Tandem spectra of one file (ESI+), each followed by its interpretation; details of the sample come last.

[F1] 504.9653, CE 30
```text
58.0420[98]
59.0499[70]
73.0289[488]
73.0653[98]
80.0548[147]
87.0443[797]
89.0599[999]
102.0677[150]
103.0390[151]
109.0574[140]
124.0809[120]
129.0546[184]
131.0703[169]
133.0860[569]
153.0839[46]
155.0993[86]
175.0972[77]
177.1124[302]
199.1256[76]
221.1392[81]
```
Low-mass fragments fit 131.0703 C6H11O3+, 129.0546 C6H9O3+, 103.0390 C4H7O3+, 89.0599 C4H9O2+, 87.0443 C4H7O2+, 73.0653 C4H9O+, 73.0289 C3H5O2+. Often a marker: 89.0599 (polyethylene glycol unit); isomers are possible. No confident formula. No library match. The spectrum may be mixed. RT = 9.8 min

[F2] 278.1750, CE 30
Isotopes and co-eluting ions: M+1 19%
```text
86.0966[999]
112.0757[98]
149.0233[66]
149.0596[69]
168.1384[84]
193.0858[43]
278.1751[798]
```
Likely O=C(CCCCc1ccc(O)c(O)c1)N1CCCCC1 (C16H23NO3, [M+H]+). Class: Piperidines. Confidence 0.80. RT = 10.6 min.
Candidates for C16H23NO3 [M+H]+, with the chance of each: O=C(CCCCc1ccc(O)c(O)c1)N1CCCCC1 0.80 | none of these 0.20
Annotated peaks: 278.1751 C16H24NO3+ precursor | 193.0858 C11H13O3+ (*C(=O)CCCCc1ccc(O)c(O)c1) | 168.1384 C10H18NO+ (*CCCCC(=O)N1CCCCC1) | 149.0596 C9H9O2+ | 149.0233 C8H5O3+ | 112.0757 C6H10NO+ (*C(=O)N1CCCCC1) | 86.0966 C5H12N+ (*N1CCCCC1)

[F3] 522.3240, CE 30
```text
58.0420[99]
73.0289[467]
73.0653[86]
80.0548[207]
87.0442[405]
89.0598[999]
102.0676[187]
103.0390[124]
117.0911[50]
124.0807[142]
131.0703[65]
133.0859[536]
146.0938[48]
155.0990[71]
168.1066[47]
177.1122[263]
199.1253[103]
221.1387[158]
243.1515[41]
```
Low-mass fragments fit 131.0703 C6H11O3+, 103.0390 C4H7O3+, 89.0598 C4H9O2+, 87.0442 C4H7O2+, 73.0653 C4H9O+, 73.0289 C3H5O2+. Often a marker: 89.0598 (polyethylene glycol unit); isomers are possible. No confident formula. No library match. The spectrum may be mixed. RT = 10.9 min

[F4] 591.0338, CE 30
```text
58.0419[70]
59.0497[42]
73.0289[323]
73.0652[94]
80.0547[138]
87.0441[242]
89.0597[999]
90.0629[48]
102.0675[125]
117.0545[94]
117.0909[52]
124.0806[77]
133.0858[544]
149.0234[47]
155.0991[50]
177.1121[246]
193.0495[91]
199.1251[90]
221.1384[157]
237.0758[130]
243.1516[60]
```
Low-mass fragments fit 117.0909 C6H13O2+, 117.0545 C5H9O3+, 89.0597 C4H9O2+, 87.0441 C4H7O2+, 73.0652 C4H9O+, 73.0289 C3H5O2+. Often a marker: 89.0597 (polyethylene glycol unit); isomers are possible. Ranked ion formulas (unconfirmed): C14H25O21P2+ (89% of fragment height). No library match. The spectrum may be mixed. RT = 10.7 min

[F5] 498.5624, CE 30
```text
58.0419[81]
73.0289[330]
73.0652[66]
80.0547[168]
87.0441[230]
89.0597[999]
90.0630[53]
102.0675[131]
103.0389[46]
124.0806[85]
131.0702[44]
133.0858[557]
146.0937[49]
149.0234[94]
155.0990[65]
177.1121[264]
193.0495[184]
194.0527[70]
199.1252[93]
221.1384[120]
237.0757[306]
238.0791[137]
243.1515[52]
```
Low-mass fragments fit 89.0597 C4H9O2+, 87.0441 C4H7O2+, 73.0652 C4H9O+, 73.0289 C3H5O2+. Often a marker: 89.0597 (polyethylene glycol unit); isomers are possible. No confident formula. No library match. The spectrum may be mixed. RT = 10.3 min

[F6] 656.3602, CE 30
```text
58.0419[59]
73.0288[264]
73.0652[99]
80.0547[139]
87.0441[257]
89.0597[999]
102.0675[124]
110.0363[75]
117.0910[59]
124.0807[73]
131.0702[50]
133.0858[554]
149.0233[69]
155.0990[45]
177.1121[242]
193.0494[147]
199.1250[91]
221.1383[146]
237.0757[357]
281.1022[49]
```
Low-mass fragments fit 131.0702 C6H11O3+, 117.0910 C6H13O2+, 89.0597 C4H9O2+, 87.0441 C4H7O2+, 73.0652 C4H9O+, 73.0288 C3H5O2+. Often a marker: 89.0597 (polyethylene glycol unit); isomers are possible. No confident formula. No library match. The spectrum may be mixed. RT = 10.9 min

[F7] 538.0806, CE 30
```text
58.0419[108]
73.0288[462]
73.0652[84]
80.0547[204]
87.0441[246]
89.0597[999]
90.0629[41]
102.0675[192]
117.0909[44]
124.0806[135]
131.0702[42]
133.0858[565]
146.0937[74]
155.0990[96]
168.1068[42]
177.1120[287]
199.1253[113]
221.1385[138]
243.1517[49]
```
Low-mass fragments fit 89.0597 C4H9O2+, 87.0441 C4H7O2+, 73.0652 C4H9O+, 73.0288 C3H5O2+. Often a marker: 89.0597 (polyethylene glycol unit); isomers are possible. Ranked ion formulas (unconfirmed): C15H25NO18P+ (85% of fragment height). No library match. The spectrum may be mixed. RT = 10.5 min

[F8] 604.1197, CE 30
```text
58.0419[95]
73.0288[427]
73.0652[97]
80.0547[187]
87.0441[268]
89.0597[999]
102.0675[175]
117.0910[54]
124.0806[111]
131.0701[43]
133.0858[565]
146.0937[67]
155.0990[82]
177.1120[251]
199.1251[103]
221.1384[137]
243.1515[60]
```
Low-mass fragments fit 117.0910 C6H13O2+, 89.0597 C4H9O2+, 87.0441 C4H7O2+, 73.0652 C4H9O+, 73.0288 C3H5O2+. Often a marker: 89.0597 (polyethylene glycol unit); isomers are possible. No confident formula. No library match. The spectrum may be mixed. RT = 10.8 min

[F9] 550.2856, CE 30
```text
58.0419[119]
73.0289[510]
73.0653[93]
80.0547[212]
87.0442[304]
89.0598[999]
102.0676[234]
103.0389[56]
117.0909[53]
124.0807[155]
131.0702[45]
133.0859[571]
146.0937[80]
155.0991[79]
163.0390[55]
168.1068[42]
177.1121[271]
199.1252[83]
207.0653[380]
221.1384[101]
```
Tentative composition C25H44NO12+. Confidence 0.70. The spectrum may be mixed. RT = 11.0 min.
Annotated peaks: 221.1384 C10H21O5+ | 207.0653 C11H11O4+ | 177.1121 C8H17O4+ | 163.0390 C9H7O3+ | 131.0702 C6H11O3+ | 117.0909 C6H13O2+ | 103.0389 C4H7O3+ | 89.0598 C4H9O2+ | 87.0442 C4H7O2+ | 73.0653 C4H9O+ | 73.0289 C3H5O2+

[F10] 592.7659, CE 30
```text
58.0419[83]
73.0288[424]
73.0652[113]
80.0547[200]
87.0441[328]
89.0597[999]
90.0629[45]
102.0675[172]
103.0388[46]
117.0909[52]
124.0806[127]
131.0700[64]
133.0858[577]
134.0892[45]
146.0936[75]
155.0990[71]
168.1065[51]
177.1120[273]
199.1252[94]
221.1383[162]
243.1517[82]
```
Low-mass fragments fit 117.0909 C6H13O2+, 89.0597 C4H9O2+, 87.0441 C4H7O2+, 73.0652 C4H9O+, 73.0288 C3H5O2+. Often a marker: 89.0597 (polyethylene glycol unit); isomers are possible. No confident formula. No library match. The spectrum may be mixed. RT = 11.1 min

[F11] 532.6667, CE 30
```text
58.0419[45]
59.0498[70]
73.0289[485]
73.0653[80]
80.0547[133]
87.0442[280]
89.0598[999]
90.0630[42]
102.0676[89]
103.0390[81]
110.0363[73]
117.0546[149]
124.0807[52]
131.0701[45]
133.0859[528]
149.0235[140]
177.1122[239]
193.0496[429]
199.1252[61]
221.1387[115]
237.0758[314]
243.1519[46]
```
Low-mass fragments fit 117.0546 C5H9O3+, 103.0390 C4H7O3+, 89.0598 C4H9O2+, 87.0442 C4H7O2+, 73.0653 C4H9O+, 73.0289 C3H5O2+, 59.0498 C3H7O+. Often a marker: 89.0598 (polyethylene glycol unit); isomers are possible. No confident formula. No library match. The spectrum may be mixed. RT = 10.4 min

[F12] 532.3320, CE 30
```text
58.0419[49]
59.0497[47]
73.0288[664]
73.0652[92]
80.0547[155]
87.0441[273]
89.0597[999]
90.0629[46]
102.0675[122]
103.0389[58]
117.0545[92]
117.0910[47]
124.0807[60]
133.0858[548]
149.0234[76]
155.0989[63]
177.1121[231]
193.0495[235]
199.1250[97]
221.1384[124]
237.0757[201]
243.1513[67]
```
Tentative composition C23H50NO12+. Confidence 0.59. The spectrum may be mixed. RT = 10.4 min.
Candidates for C23H46O12 [M+NH4]+, with the chance of each: CCOC(=O)CCOCCOCCOCCOCCOCCOCCOCCOCCOCCO 0.09 | OCCOCCOCCOCCOCCOCCOCCOCCOCCOCCOCC1CO1 0.09 | O=CCCOCCOCCOCCOCCOCCOCCOCCOCCOCCOCCO (in silico) 0.04 | none of these 0.78
Annotated peaks: 237.0757 C12H13O5+ | 221.1384 C10H21O5+ | 193.0495 C10H9O4+ | 177.1121 C8H17O4+ | 149.0234 C8H5O3+ | 117.0910 C6H13O2+ | 117.0545 C5H9O3+ | 103.0389 C4H7O3+ | 89.0597 C4H9O2+ | 87.0441 C4H7O2+ | 73.0652 C4H9O+ | 73.0288 C3H5O2+ | 59.0497 C3H7O+

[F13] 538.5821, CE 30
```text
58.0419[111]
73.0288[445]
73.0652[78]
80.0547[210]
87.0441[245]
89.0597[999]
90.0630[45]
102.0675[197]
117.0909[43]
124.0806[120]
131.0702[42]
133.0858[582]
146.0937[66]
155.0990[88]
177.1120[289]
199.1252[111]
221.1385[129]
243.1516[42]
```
Low-mass fragments fit 89.0597 C4H9O2+, 87.0441 C4H7O2+, 73.0652 C4H9O+, 73.0288 C3H5O2+. Often a marker: 89.0597 (polyethylene glycol unit); isomers are possible. No confident formula. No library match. The spectrum may be mixed. RT = 10.5 min

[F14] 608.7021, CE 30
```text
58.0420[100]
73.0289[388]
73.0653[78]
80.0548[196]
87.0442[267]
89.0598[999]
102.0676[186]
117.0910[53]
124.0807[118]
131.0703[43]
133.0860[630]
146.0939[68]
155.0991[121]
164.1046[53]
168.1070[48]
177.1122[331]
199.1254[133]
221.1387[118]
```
Low-mass fragments fit 117.0910 C6H13O2+, 89.0598 C4H9O2+, 87.0442 C4H7O2+, 73.0653 C4H9O+, 73.0289 C3H5O2+. Often a marker: 89.0598 (polyethylene glycol unit); isomers are possible. No confident formula. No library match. The spectrum may be mixed. RT = 10.2 min

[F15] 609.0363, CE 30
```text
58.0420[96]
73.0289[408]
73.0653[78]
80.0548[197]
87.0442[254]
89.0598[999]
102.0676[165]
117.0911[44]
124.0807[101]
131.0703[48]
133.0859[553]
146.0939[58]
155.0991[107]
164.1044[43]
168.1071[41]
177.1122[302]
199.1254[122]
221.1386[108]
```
Low-mass fragments fit 89.0598 C4H9O2+, 87.0442 C4H7O2+, 73.0653 C4H9O+, 73.0289 C3H5O2+. Often a marker: 89.0598 (polyethylene glycol unit); isomers are possible. No confident formula. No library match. The spectrum may be mixed. RT = 10.1 min

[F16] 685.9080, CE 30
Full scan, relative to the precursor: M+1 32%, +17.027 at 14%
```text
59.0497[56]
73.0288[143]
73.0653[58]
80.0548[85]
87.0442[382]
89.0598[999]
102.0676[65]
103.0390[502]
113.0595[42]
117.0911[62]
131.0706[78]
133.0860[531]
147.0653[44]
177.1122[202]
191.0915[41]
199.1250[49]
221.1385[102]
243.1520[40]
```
Low-mass fragments fit 131.0706 C6H11O3+, 117.0911 C6H13O2+, 103.0390 C4H7O3+, 89.0598 C4H9O2+, 87.0442 C4H7O2+, 73.0653 C4H9O+, 73.0288 C3H5O2+, 59.0497 C3H7O+. Often a marker: 89.0598 (polyethylene glycol unit); isomers are possible. No confident formula. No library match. RT = 9.5 min

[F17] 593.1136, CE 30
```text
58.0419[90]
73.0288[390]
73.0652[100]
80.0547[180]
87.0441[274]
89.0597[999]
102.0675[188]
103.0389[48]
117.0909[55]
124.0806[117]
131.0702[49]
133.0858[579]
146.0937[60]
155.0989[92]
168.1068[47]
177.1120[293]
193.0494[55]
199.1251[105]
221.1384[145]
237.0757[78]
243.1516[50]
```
Low-mass fragments fit 117.0909 C6H13O2+, 89.0597 C4H9O2+, 87.0441 C4H7O2+, 73.0652 C4H9O+, 73.0288 C3H5O2+. Often a marker: 89.0597 (polyethylene glycol unit); isomers are possible. No confident formula. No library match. The spectrum may be mixed. RT = 10.7 min

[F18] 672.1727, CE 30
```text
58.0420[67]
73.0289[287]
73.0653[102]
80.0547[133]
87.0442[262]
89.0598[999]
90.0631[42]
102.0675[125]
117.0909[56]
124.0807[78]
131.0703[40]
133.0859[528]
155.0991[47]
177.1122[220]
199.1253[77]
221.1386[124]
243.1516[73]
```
Low-mass fragments fit 117.0909 C6H13O2+, 89.0598 C4H9O2+, 87.0442 C4H7O2+, 73.0653 C4H9O+, 73.0289 C3H5O2+. Often a marker: 89.0598 (polyethylene glycol unit); isomers are possible. No confident formula. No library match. The spectrum may be mixed. RT = 10.9 min

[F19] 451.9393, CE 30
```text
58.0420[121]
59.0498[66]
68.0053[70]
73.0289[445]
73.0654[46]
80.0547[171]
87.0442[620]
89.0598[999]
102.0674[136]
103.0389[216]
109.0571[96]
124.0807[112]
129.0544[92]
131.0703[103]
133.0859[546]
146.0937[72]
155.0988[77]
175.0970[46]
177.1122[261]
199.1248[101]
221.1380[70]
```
Low-mass fragments fit 131.0703 C6H11O3+, 129.0544 C6H9O3+, 103.0389 C4H7O3+, 89.0598 C4H9O2+, 87.0442 C4H7O2+, 73.0289 C3H5O2+, 59.0498 C3H7O+. Often a marker: 89.0598 (polyethylene glycol unit); isomers are possible. No confident formula. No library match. The spectrum may be mixed. RT = 9.5 min

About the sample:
Acquired on: Thermo Scientific Q Exactive Plus
